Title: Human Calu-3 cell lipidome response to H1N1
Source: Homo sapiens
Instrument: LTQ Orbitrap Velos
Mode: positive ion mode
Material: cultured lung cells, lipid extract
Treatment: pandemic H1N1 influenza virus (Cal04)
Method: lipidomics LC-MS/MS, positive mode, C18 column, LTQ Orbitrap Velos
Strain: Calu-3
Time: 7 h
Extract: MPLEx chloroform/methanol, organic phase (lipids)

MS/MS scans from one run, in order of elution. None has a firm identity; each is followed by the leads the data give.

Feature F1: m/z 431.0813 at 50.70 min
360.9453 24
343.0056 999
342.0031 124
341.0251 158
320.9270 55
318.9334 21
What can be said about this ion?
Likely inorganic or metal-containing ion. A better scan would help confirm this.

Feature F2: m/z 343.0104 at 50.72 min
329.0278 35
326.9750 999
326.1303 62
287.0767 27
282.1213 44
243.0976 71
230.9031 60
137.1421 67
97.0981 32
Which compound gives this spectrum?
Likely inorganic or metal-containing ion. A better scan would help confirm this.

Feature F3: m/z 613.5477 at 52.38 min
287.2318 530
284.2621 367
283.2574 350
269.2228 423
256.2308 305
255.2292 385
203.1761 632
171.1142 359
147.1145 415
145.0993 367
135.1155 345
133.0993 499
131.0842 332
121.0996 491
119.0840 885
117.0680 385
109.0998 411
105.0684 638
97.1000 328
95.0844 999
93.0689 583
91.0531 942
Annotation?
No confident match or formula.

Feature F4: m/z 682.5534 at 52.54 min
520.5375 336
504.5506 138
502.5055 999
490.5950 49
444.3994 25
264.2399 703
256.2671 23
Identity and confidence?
Likely inorganic or metal-containing ion.

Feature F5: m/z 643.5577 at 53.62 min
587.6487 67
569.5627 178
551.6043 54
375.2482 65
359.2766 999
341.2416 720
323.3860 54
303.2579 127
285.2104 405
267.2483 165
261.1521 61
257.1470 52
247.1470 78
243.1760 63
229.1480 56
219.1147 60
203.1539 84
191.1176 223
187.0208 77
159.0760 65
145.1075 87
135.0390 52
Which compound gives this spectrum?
Low-mass fragments fit 159.0760 C6H11N2O3+, 145.1075 C5H13N4O+.

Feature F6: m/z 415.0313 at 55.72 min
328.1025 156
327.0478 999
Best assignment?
Likely inorganic or metal-containing ion. A better scan would help confirm this.

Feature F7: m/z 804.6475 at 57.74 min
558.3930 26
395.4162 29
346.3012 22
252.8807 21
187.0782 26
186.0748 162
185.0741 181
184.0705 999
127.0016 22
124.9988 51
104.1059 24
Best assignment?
Ion formula C45H91NO8P+; adduct and structure open.

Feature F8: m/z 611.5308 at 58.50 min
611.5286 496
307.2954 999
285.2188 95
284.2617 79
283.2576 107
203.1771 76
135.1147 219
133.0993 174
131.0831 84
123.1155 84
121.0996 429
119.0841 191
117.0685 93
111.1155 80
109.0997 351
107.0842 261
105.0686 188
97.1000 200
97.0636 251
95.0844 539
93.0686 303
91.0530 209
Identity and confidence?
Not annotated.

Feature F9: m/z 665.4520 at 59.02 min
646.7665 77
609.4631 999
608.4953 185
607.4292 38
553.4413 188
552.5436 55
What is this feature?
Tentative composition C42H64O4P+. The selected precursor is its M+2 isotope peak.

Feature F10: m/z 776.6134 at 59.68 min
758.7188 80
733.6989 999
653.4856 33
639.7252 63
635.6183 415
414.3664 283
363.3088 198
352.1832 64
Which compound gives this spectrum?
Tentative composition C43H87NO8P+. A better scan would help confirm this. Much of the strong signal is not assigned to this ion.

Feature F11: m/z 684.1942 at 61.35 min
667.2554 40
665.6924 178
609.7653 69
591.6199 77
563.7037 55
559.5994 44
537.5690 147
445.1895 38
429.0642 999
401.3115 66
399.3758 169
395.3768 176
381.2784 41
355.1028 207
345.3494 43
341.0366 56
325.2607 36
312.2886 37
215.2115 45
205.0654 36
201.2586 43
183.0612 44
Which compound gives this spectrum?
Likely siloxane background ion. A better scan would help confirm this.

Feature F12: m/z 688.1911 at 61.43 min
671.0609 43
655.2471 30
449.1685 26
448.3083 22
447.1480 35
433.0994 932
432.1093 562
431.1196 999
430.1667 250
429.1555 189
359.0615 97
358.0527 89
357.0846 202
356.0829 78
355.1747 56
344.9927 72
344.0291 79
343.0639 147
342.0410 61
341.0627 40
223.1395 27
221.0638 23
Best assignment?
Tentative formulas, best first: C32H34NO16+, score 0.09.

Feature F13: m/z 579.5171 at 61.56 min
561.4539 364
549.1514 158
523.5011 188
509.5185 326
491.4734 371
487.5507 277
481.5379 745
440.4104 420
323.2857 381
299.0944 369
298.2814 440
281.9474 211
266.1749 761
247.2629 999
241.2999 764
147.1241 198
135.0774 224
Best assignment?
Losses from the precursor: H3PO4 to 481.5379. Low-mass fragments fit 147.1241 C5H15N4O+.

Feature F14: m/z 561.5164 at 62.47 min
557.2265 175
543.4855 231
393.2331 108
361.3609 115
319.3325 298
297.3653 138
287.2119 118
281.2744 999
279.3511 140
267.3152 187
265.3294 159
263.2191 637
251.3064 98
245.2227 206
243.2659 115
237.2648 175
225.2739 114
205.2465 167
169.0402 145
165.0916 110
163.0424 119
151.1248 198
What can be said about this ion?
Low-mass fragments fit 165.0916 C10H13O2+.

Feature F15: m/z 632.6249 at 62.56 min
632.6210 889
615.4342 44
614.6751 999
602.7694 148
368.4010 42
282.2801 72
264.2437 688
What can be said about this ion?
Tentative composition C42H80NO2+. The selected precursor is its M+2 isotope peak.

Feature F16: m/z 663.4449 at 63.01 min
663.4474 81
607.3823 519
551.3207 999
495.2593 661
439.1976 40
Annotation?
Losses from the precursor: C4H8 to 607.3823. Tentative formulas, best first: C38H63O9+, score 0.25.

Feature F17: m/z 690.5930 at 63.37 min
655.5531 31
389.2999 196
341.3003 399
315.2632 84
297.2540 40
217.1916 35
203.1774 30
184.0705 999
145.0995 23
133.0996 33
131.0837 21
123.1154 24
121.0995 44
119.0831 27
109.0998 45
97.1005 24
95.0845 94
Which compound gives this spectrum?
Likely inorganic or metal-containing ion. A better scan would help confirm this.

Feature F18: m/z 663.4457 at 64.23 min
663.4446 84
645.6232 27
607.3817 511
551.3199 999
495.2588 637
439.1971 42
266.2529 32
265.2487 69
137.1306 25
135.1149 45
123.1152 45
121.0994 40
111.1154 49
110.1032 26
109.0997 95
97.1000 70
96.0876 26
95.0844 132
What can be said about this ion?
Losses from the precursor: C4H8 to 607.3817. Tentative formulas, best first: C36H64NaO9+, score 0.09.

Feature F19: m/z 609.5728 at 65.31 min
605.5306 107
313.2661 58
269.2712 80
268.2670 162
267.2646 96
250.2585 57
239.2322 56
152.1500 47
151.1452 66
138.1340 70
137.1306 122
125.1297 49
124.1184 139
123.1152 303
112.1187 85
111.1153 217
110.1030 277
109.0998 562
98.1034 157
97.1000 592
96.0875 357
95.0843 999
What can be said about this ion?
Tentative composition C39H75O4+. The selected precursor is its M+2 isotope peak.

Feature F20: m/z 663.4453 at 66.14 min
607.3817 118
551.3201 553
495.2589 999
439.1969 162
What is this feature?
Losses from the precursor: C4H8 to 607.3817. Tentative formulas, best first: C38H63O9+, score 0.52. If right, neutral C38H62O9, [M+H]+. Under C38H63O9+: fragment formulas: 607.3817 C34H55O9+, 551.3201 C30H47O9+, 495.2589 C26H39O9+, 439.1969 C22H31O9+.

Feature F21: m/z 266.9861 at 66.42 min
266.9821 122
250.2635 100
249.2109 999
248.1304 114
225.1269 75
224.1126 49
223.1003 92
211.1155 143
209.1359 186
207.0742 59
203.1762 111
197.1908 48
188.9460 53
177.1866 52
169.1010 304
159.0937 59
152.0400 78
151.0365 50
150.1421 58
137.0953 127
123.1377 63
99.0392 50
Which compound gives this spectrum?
Likely inorganic or metal-containing ion. A better scan would help confirm this.

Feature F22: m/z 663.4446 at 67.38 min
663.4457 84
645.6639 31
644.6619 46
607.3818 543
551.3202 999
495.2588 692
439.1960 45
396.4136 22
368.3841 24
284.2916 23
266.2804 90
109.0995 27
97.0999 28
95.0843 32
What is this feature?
Losses from the precursor: C4H8 to 607.3818. Tentative formulas, best first: C36H64NaO9+, score 0.49; C38H63O9+, score 0.16.
